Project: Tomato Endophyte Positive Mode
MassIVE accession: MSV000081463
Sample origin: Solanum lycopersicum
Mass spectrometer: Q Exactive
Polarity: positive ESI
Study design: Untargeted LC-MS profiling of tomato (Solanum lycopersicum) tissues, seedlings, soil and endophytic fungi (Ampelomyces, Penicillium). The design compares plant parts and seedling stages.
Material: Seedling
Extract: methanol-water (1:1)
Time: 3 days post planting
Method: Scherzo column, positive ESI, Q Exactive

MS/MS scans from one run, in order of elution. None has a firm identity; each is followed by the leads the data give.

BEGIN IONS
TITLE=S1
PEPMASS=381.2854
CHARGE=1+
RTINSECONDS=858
84.081 8 C5H10N+
86.096 6 C5H12N+
109.101 5 C8H13+
112.076 10 C6H10NO+
126.091 12 C7H12NO+
180.102 6 C10H14NO2+
234.112 16
291.169 21
336.229 18 C18H30N3O3+
381.286 100 precursor
END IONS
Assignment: Tentative composition C20H37N4O3+. This scan alone may not settle the call. Estimated probability 0.75.

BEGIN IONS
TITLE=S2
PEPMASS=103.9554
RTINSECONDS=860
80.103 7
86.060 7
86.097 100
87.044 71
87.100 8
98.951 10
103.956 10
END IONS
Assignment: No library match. Formula: undetermined.

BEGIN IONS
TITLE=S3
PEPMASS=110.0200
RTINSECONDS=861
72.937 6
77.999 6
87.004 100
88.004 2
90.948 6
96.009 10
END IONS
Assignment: Likely magnesium adduct ion: MgC2H4N3O+. Estimated probability 0.92.

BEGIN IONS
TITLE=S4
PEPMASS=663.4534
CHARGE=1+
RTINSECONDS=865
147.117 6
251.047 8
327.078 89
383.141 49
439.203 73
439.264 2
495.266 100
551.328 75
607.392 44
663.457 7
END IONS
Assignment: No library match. Candidate ion formulas, none certain: C42H64O4P+ (score 0.56, explains 91%). Top candidate: [M+H]+ of C42H63O4P. Under C42H64O4P+: fragments: 607.392 C38H56O4P+, 551.328 C34H48O4P+, 495.266 C30H40O4P+, 439.203 C26H32O4P+, 383.141 C22H24O4P+, 327.078 C18H16O4P+, 251.047 C12H12O4P+, 147.117 C11H15+. Losses from the precursor: C4H8 to 607.392.

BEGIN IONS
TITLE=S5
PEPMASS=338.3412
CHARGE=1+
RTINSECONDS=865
71.086 31 C5H11+
81.070 56 C6H9+
83.086 90 C6H11+
95.086 60 C7H11+
97.101 90 C7H13+
109.101 42 C8H13+
121.101 34 C9H13+
135.117 43 C10H15+
321.315 49 C22H41O+
338.342 100 precursor
END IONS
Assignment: Likely formula C22H43NO ([M+H]+, ion C22H44NO+). Class: Fatty Acyls. Estimated probability 0.97.

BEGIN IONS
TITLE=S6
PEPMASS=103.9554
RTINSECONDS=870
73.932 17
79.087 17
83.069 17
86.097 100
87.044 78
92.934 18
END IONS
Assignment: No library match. Formula: undetermined.

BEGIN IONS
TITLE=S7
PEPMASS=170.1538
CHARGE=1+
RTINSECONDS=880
104.028 2
111.117 13 C8H15+
128.143 100 C8H18N+
129.015 2
170.154 41 precursor
END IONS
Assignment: Likely formula C10H19NO ([M+H]+, ion C10H20NO+). Estimated probability 0.89.

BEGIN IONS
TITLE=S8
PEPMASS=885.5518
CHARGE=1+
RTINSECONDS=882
73.029 7 C3H5O2+
124.080 5
486.676 6
519.237 7 C32H31N4O3+
547.235 100 C33H31N4O4+
579.258 14 C34H35N4O5+
606.242 8
607.255 58 C35H35N4O6+
755.708 6
885.562 19 precursor
END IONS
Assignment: Tentatively Pheophytin-b, C=Cc1c(C)c2cc3nc(c4c5[nH]c(cc6nc(cc1[nH]2)C(C=O)=C6CC)c(C)c5C(=O)C4C(=O)OC)C(CCC(=O)OCC=C(C)CCCC(C)CCCC(C)CCCC(C)C)C3C or a related isomer (C55H72N4O6, [M+H]+). Estimated probability 0.65.
Ranked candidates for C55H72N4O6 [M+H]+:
- Pheophytin-b, C=Cc1c(C)c2cc3nc(c4c5[nH]c(cc6nc(cc1[nH]2)C(C=O)=C6CC)c(C)c5C(=O)C4C(=O)OC)C(CCC(=O)OCC=C(C)CCCC(C)CCCC(C)CCCC(C)C)C3C, p=0.65
- other, p=0.35

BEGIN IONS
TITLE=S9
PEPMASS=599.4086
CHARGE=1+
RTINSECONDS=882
93.070 19 C7H9+
105.070 21 C8H9+
119.086 25 C9H11+
133.101 14 C10H13+
137.096 16 C9H13O+
147.080 21 C10H11O+
165.091 65 C10H13O2+
203.143 24 C14H19O+
221.154 100 C14H21O2+
599.403 34 precursor
END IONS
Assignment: Tentative composition C40H55O4+. Estimated probability 0.81.

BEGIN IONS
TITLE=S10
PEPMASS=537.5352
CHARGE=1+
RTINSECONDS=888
281.295 26 C18H37N2+
282.279 100 C18H36NO+
299.305 19 C18H39N2O+
537.532 3 precursor
END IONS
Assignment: [M+H]+ of C34H68N2O2; probably N-[2-(hexadecanoylamino)ethyl]hexadecanamide, CCCCCCCCCCCCCCCC(=O)NCCNC(=O)CCCCCCCCCCCCCCC or a near isomer. Estimated probability 0.73.
Ranked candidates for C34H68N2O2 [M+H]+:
- N-[2-(hexadecanoylamino)ethyl]hexadecanamide, CCCCCCCCCCCCCCCC(=O)NCCNC(=O)CCCCCCCCCCCCCCC, p=0.73
- 2-hexyl-N-[2-(2-hexyldecanoylamino)ethyl]decanamide, CCCCCCCCC(CCCCCC)C(=O)NCCNC(=O)C(CCCCCC)CCCCCCCC, p=0.04
- other, p=0.23

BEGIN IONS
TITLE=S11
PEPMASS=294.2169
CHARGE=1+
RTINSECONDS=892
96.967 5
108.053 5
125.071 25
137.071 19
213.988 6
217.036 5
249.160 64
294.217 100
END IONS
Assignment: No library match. Candidate ion formulas, none certain: C16H28N3O2+ (score 0.41, explains 66%). Losses from the precursor: C2H7N to 249.160. By mass alone: 137.071 C7H9N2O+.

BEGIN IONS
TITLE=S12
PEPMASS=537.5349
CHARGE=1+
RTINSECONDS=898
281.295 28 C18H37N2+
282.279 100 C18H36NO+
299.305 21 C18H39N2O+
537.535 4 precursor
END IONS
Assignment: [M+H]+ of C34H68N2O2; probably N-[2-(hexadecanoylamino)ethyl]hexadecanamide, CCCCCCCCCCCCCCCC(=O)NCCNC(=O)CCCCCCCCCCCCCCC or a near isomer. Class: Fatty Acyls. Estimated probability 0.73.
Ranked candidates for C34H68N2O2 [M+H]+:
- N-[2-(hexadecanoylamino)ethyl]hexadecanamide, CCCCCCCCCCCCCCCC(=O)NCCNC(=O)CCCCCCCCCCCCCCC, p=0.73
- 2-hexyl-N-[2-(2-hexyldecanoylamino)ethyl]decanamide, CCCCCCCCC(CCCCCC)C(=O)NCCNC(=O)C(CCCCCC)CCCCCCCC, p=0.04
- other, p=0.23

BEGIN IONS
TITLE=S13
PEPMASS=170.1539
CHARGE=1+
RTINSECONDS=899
111.117 13 C8H15+
128.143 100 C8H18N+
170.154 44 precursor
END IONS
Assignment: Likely formula C10H19NO ([M+H]+, ion C10H20NO+). Estimated probability 0.88.

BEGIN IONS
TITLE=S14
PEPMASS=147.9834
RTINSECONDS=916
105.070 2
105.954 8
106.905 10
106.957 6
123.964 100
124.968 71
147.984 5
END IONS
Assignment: Reads as inorganic or metal-containing ion. Estimated probability 0.80.

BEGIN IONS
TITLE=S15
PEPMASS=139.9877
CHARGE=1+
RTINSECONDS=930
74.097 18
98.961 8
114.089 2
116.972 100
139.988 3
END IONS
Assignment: Reads as inorganic or metal-containing ion. Estimated probability 0.80.
